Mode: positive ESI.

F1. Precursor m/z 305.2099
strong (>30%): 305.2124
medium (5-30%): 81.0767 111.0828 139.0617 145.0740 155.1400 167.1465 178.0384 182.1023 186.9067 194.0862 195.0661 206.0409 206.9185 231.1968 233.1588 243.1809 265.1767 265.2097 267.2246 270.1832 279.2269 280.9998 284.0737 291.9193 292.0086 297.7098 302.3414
Tentative composition C19H29O3+. This scan alone may not settle the call. Elutes at 4.8 min.

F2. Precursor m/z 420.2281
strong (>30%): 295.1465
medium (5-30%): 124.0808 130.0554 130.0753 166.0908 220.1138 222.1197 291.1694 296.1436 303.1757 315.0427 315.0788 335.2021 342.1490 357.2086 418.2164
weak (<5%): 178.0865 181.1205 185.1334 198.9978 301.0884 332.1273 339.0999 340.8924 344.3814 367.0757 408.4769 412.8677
Tentative composition C25H30N3O3+. (p = 0.52). Elutes at 4.4 min.

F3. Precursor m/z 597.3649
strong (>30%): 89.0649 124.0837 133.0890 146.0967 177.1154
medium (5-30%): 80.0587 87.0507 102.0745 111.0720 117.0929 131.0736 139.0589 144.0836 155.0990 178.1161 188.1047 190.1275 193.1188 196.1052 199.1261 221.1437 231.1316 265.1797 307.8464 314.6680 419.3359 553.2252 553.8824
Tentative composition C33H49N4O6+. This scan alone may not settle the call. Elutes at 4.3 min.

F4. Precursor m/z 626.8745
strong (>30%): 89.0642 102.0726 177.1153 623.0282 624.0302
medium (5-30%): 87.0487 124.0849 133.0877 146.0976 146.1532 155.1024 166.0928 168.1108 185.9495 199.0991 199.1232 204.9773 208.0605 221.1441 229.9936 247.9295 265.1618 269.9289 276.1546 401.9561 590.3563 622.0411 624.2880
No annotation. Elutes at 4.3 min.

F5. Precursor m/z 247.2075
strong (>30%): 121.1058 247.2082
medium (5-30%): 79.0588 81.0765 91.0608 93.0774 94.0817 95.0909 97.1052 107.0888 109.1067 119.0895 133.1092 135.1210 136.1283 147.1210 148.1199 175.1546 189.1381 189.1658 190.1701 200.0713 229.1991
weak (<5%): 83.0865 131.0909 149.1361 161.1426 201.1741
Unknown. Elutes at 4.9 min.

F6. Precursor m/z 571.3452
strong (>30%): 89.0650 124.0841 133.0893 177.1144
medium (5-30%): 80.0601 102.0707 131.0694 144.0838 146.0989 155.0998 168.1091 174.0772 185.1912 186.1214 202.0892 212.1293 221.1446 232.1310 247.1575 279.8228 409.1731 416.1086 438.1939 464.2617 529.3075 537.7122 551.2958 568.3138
Tentative composition C30H51O10+. This scan alone may not settle the call. Some main peaks are unassigned, so the spectrum may be mixed. Elutes at 4.3 min.

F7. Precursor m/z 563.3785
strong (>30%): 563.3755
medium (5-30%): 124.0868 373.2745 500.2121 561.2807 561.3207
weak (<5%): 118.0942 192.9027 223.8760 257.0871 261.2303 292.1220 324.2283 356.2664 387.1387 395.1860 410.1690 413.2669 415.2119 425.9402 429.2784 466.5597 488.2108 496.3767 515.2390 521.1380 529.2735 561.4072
Composition C27H56NaO10+; not identified further. This ion alone may not settle the call. Elutes at 4.6 min.

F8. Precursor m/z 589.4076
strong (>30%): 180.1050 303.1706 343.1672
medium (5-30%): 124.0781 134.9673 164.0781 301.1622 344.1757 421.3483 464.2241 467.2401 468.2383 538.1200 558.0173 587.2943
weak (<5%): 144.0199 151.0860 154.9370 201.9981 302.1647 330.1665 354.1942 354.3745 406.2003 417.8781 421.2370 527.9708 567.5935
Tentative composition C35H57O7+. This scan alone may not settle the call. Some main peaks are unassigned, so the spectrum may be mixed. Elutes at 4.8 min.

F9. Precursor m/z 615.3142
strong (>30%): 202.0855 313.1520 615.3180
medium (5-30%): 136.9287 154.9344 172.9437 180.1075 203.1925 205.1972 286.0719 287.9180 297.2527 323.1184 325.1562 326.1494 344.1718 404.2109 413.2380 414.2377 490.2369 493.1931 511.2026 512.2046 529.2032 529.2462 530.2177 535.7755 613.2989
Tentative composition C33H44N4NaO6+. Class: Tetrapyrroles and derivatives. (p = 0.60). Elutes at 4.6 min.
Candidates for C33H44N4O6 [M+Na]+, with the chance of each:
  Urobilinogen, CCC1=C(C)C(Cc2[nH]c(Cc3[nH]c(CC4NC(=O)C(C)=C4CC)c(C)c3CCC(=O)O)c(CCC(=O)O)c2C)NC1=O (0.47)
  other (0.53)

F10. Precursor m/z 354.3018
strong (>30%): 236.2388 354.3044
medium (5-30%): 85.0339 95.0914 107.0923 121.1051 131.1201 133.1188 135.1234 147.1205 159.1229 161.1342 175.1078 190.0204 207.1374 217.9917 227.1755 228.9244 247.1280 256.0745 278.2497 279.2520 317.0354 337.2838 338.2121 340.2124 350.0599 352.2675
Composition C21H40NO3+; not identified further. This scan alone may not settle the call. Elutes at 4.8 min.

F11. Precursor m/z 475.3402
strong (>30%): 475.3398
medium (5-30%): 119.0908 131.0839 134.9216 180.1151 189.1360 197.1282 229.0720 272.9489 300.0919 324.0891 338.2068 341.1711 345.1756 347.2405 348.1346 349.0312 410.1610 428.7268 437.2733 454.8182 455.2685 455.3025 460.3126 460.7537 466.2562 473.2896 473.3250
Tentative composition C29H47O5+. This scan alone may not settle the call. Elutes at 4.6 min.

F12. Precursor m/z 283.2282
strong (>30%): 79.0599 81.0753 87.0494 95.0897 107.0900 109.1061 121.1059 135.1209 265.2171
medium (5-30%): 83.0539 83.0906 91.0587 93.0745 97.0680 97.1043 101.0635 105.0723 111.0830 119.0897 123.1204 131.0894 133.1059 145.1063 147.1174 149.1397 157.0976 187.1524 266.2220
Precursor loses H2O to 265.2171. Tentative composition C17H31O3+. Some main peaks are unassigned, so the spectrum may be mixed. Elutes at 4.9 min.

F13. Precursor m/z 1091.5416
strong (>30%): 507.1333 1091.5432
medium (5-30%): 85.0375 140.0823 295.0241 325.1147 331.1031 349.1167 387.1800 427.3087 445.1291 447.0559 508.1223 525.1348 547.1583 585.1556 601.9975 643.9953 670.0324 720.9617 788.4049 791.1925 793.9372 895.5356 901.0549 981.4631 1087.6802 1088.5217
Fragments: 331.1031 C14H19O9+, 325.1147 C12H21O10+. Likely Soyasaponin bg, CC1=C(O)C(=O)CC(OC2CC(C)(C)CC3C4=CCC5C6(C)CCC(OC7OC(C(=O)O)C(O)C(O)C7OC7OC(CO)C(O)C(O)C7OC7OC(C)C(O)C(O)C7O)C(C)(CO)C6CCC5(C)C4(C)CCC23C)O1 or a close isomer (C54H84O21, [M+Na]+). (p = 0.81). Elutes at 4.9 min.
Candidates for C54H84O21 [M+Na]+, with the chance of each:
  Soyasaponin bg, CC1=C(O)C(=O)CC(OC2CC(C)(C)CC3C4=CCC5C6(C)CCC(OC7OC(C(=O)O)C(O)C(O)C7OC7OC(CO)C(O)C(O)C7OC7OC(C)C(O)C(O)C7O)C(C)(CO)C6CCC5(C)C4(C)CCC23C)O1 (0.81)
  other (0.19)

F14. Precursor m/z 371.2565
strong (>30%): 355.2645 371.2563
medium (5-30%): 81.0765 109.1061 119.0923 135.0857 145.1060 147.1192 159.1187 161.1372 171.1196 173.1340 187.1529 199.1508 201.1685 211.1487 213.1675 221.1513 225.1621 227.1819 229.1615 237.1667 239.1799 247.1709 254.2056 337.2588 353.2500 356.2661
Tentative composition C24H35O3+. Elutes at 4.5 min.

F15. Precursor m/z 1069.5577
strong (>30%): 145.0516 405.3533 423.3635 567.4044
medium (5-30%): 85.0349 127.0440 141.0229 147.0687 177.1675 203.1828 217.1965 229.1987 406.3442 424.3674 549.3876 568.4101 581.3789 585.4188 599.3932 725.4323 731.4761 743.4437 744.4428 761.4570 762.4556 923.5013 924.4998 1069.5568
Precursor loses C6H10O4 to 923.5013. Fragment formulas: 923.5013 C48H75O17+, 761.4570 C35H69O17+, 743.4437 C35H67O16+, 725.4323 C35H65O15+, 423.3635 C30H47O+, 405.3533 C30H45+. [M+H]+ of C54H84O21; a weak lead is Soyasaponin bg, CC1=C(O)C(=O)CC(OC2CC(C)(C)CC3C4=CCC5C6(C)CCC(OC7OC(C(=O)O)C(O)C(O)C7OC7OC(CO)C(O)C(O)C7OC7OC(C)C(O)C(O)C7O)C(C)(CO)C6CCC5(C)C4(C)CCC23C)O1 or something close to it. (p = 0.59). Elutes at 4.9 min.
Candidates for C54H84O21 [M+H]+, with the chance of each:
  Soyasaponin bg, CC1=C(O)C(=O)CC(OC2CC(C)(C)CC3C4=CCC5C6(C)CCC(OC7OC(C(=O)O)C(O)C(O)C7OC7OC(CO)C(O)C(O)C7OC7OC(C)C(O)C(O)C7O)C(C)(CO)C6CCC5(C)C4(C)CCC23C)O1 (0.59)
  other (0.41)

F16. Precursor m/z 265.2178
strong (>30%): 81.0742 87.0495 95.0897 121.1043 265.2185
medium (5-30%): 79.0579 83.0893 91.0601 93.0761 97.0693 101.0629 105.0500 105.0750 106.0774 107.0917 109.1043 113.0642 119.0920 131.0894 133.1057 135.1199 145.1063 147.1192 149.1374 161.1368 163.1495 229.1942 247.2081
Precursor loses H2O to 247.2081. Main product ions: 229.1942 C17H25+, 163.1495 C12H19+. Tentative composition C17H29O2+. Some main peaks are unassigned, so the spectrum may be mixed. Elutes at 4.9 min.

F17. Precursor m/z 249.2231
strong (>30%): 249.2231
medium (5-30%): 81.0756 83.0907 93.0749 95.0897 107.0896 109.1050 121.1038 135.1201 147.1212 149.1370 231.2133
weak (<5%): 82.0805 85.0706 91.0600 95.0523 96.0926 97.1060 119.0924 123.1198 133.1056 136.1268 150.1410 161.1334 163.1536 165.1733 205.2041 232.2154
Precursor loses H2O to 231.2133. Composition C17H29O+; not identified further. This scan alone may not settle the call. Elutes at 5.1 min.

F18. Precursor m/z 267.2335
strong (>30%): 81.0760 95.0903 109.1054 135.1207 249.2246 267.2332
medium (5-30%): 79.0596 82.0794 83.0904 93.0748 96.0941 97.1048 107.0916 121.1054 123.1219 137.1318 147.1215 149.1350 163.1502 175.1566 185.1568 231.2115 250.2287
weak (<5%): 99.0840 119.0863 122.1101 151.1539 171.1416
Precursor loses 2 H2O to 231.2115. Tentative composition C17H31O2+. This ion alone may not settle the call. Some main peaks are unassigned, so the spectrum may be mixed. Elutes at 5.1 min.

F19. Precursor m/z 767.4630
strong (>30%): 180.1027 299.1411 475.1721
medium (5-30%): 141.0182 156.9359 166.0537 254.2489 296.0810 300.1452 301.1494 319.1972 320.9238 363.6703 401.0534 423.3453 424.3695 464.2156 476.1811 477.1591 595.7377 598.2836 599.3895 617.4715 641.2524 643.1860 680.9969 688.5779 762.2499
Tentative composition C41H67O13+. This scan alone may not settle the call. Some main peaks are unassigned, so the spectrum may be mixed. Elutes at 4.8 min.

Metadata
Species: Homo sapiens
Mass spectrometer: impact
Method: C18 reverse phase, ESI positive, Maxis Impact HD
Material: feces
Clinical group: healthy
Time: day 2
Extract: ethanol-water (9:1)
Dataset: Malawi Legume Study
Tags: Stool, metabolomics
